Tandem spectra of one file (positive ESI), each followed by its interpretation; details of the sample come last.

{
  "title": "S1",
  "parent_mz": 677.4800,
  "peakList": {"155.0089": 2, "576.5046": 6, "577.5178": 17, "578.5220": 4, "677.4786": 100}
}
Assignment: The ion is C34H70NaO11+. This ion alone may not settle the call. It comes off at 8.4 min.

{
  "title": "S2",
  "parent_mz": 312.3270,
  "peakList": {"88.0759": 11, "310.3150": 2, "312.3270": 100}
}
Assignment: Ion C20H42NO+, likely [M+H]+ of C20H41NO; structure open. (p = 0.88). It comes off at 9.4 min.
Fragment ions: 312.3270: C20H42NO+ precursor | 88.0759: C4H10NO+
Chance of each structure for C20H41NO [M+H]+: 4-hexadecylmorpholine, CCCCCCCCCCCCCCCCN1CCOCC1 (0.20) | other (0.80)

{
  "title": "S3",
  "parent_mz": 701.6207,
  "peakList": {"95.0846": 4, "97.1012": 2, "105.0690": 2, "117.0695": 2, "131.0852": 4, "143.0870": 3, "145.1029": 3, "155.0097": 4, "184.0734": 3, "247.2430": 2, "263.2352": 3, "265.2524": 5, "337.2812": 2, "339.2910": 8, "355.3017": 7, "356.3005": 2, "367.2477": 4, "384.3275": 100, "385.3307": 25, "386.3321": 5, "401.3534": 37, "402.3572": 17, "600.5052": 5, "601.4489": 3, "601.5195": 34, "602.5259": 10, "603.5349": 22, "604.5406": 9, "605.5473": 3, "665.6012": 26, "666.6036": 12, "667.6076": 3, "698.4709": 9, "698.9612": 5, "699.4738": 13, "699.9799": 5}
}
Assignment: Best ion formula, uncertain: C44H81N2O4+. (p = 0.67). It comes off at 9.6 min.
Fragment ions: 665.6012: C44H77N2O2+ (2 H2O lost) | 603.5349: C39H71O4+ (C5H10N2 lost) | 602.5259: C42H68NO+ (C2H13NO3 lost) | 601.5195: C39H69O4+ | 401.3534: C26H45N2O+ | 384.3275: C26H42NO+ | 355.3017: C25H39O+ | 265.2524: C18H33O+ | 155.0097: C5H3N2O4+ | 95.0846: C7H11+
Chance of each structure for C44H80N2O4 [M+H]+: CCCCCCC(O)CCCCCCCCCCC(=O)NCc1cccc(CNC(=O)CCCCCCCCCCC(O)CCCCCC)c1 (0.15) | CCCCCCC(O)CCCCCCCCCCC(=O)NCc1ccc(CNC(=O)CCCCCCCCCCC(O)CCCCCC)cc1 (0.09) | CCCC(O)CCCCCCCCCCCCCC(=O)NCc1cccc(CNC(=O)CCCCCCCCCCCCCC(O)CCC)c1 (0.04) | CCC(O)CCCCCCCCCCCCCCC(=O)NCc1cccc(CNC(=O)CCCCCCCCCCCCCCC(O)CC)c1 (0.03) | CCCC(O)CCCCCCCCCCCCCC(=O)NCc1ccc(CNC(=O)CCCCCCCCCCCCCC(O)CCC)cc1 (0.03) | other (0.66)

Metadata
Source given for the study: food metagenome
MS platform: maXis
Preparation in this study: Food samples extracted following Global FoodOmics protocol; analysed by untargeted LC-MS/MS on a maXis qTOF instrument; injection volume and dilution vary.
Material: walnut
Dataset: GFOP - subsets - Qemistree
